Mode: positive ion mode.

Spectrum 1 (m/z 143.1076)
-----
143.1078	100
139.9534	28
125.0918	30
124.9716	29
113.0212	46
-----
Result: Tentative composition C8H15O2+. Much of the strong signal is not assigned to this ion. RT 1.2 min.

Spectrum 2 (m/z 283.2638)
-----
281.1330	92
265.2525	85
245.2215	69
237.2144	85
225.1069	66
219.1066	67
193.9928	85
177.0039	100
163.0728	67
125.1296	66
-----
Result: Tentative composition C18H35O2+. Much of the strong signal is not assigned to this ion. RT 1.3 min.

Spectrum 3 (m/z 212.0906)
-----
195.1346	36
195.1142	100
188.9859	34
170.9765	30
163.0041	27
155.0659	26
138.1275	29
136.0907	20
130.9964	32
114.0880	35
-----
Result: Tentative composition C8H15NNaO4+. Another ion of the same compound would help confirm this. Much of the strong signal is not assigned to this ion. RT 2.0 min.

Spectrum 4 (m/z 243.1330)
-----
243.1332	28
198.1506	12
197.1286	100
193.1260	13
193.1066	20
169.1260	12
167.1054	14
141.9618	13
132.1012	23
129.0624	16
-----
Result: C11H19N2O4+; most likely C11H18N2O4 as [M+H]+. No structure assigned. Confidence 0.72. RT 2.3 min.
Peaks:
- 132.1012 = C6H14NO2+
- 167.1054 = C10H15O2+ loss of CH4N2O2
- 197.1286 = C10H17N2O2+ loss of CH2O2
- 243.1332 = C11H19N2O4+ (precursor)
Candidates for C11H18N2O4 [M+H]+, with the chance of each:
- Pyroglutamylleucine, CC(C)CC(NC(=O)C1CCC(=O)N1)C(=O)O 36%
- PyroglutamylIsoleucine, CCC(C)C(NC(=O)C1CCC(=O)N1)C(=O)O 16%
- other 48%

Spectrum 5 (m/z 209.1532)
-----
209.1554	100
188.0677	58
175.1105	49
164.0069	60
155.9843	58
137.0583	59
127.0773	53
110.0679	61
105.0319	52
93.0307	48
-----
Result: Tentative composition C13H21O2+. This spectrum alone may not be enough to confirm it. Much of the strong signal is not assigned to this ion. RT 2.8 min.

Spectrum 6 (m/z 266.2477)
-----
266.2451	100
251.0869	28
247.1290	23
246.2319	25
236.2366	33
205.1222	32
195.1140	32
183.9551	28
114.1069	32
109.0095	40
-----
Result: Tentative composition C17H32NO+. Another ion of the same compound would help confirm this. Much of the strong signal is not assigned to this ion. RT 4.6 min.

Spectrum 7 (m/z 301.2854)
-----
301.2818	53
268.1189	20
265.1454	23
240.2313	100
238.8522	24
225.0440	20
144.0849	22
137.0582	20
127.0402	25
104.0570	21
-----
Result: Tentative composition C17H37N2O2+. Much of the strong signal is not assigned to this ion. RT 4.8 min.

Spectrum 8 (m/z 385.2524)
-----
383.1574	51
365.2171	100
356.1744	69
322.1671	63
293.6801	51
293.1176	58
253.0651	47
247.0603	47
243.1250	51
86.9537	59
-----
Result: Tentative composition C20H37N2O3S+. Much of the strong signal is not assigned to this ion. RT 4.9 min.

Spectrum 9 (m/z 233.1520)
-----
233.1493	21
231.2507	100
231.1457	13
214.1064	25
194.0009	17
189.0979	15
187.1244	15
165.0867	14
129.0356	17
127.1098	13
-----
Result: Tentative composition C13H22NaO2+. Another ion of the same compound would help confirm this. Much of the strong signal is not assigned to this ion. RT 5.0 min.

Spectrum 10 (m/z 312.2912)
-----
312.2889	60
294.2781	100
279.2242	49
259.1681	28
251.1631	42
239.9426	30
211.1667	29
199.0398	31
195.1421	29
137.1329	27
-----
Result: Tentative composition C19H38NO2+. Much of the strong signal is not assigned to this ion. RT 5.2 min.

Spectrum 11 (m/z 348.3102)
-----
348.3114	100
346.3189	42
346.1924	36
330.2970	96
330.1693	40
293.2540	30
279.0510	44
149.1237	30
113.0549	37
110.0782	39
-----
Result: Tentative composition C19H42NO4+. Another ion of the same compound would help confirm this. Much of the strong signal is not assigned to this ion. RT 5.2 min.

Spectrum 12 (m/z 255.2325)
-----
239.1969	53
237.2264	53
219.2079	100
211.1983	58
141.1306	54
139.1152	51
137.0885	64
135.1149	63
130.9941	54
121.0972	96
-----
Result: Tentative composition C16H31O2+. Much of the strong signal is not assigned to this ion. RT 5.8 min.

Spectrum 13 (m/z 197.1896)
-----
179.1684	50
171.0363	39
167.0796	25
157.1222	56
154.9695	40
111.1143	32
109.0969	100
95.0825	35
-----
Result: Tentative composition C13H25O+. This scan alone may not settle the call. Much of the strong signal is not assigned to this ion. RT 6.8 min.

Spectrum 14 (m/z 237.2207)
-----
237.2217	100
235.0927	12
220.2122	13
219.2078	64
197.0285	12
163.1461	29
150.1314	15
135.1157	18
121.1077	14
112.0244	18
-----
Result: Tentative composition C16H29O+. This scan alone may not settle the call. RT 7.3 min.

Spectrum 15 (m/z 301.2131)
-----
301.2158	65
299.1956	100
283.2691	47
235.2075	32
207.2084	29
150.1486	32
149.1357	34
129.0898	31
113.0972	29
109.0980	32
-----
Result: Tentative composition C18H30NaO2+. Another ion of the same compound would help confirm this. RT 7.4 min.

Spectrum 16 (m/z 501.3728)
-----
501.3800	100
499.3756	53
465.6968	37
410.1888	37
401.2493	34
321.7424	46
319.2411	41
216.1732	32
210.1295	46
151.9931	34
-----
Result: Tentative composition C26H54NaO7+. Another ion of the same compound would help confirm this. Much of the strong signal is not assigned to this ion. RT 7.4 min.

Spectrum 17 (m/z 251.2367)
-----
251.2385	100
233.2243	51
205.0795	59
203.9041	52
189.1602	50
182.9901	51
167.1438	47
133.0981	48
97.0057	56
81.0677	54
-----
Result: The ion is C17H31O+. This scan alone may not settle the call. Much of the strong signal is not assigned to this ion. RT 7.6 min.

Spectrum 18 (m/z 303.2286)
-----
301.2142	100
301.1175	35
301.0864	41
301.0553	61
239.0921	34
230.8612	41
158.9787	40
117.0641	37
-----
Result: Tentative composition C18H32NaO2+. Another ion of the same compound would help confirm this. Much of the strong signal is not assigned to this ion. RT 7.7 min.

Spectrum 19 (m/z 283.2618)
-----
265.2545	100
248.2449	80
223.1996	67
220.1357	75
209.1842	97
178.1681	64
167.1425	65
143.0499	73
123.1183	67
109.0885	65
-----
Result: Tentative composition C18H35O2+. Much of the strong signal is not assigned to this ion. RT 7.9 min.

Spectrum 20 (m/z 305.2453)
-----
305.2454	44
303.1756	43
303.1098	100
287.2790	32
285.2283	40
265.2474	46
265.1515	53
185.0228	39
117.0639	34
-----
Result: The ion is C18H34NaO2+. Another ion of the same compound would help confirm this. Much of the strong signal is not assigned to this ion. RT 8.0 min.

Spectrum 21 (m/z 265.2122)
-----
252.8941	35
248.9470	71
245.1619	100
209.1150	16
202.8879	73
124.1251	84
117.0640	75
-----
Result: Tentative composition C15H30NaO2+. Another ion of the same compound would help confirm this. Much of the strong signal is not assigned to this ion. RT 8.1 min.

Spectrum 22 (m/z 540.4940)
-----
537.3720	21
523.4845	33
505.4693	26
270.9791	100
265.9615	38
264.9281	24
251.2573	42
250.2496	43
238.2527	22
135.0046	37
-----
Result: Tentative composition C33H66NO4+. This scan alone may not settle the call. Much of the strong signal is not assigned to this ion. RT 9.7 min.

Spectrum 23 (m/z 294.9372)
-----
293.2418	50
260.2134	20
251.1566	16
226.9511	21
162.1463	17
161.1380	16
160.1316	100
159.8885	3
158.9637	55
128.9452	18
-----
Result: Reads as inorganic or metal-containing ion. Confidence 0.80. RT 10.0 min.

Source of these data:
Organism: Homo sapiens
MS platform: maXis
Sample: material: skin swab; clinical group: healthy; extract: ethanol-water (1:1); method: electrospray ionization (positive), C18 reverse phase, maXis Impact
Study: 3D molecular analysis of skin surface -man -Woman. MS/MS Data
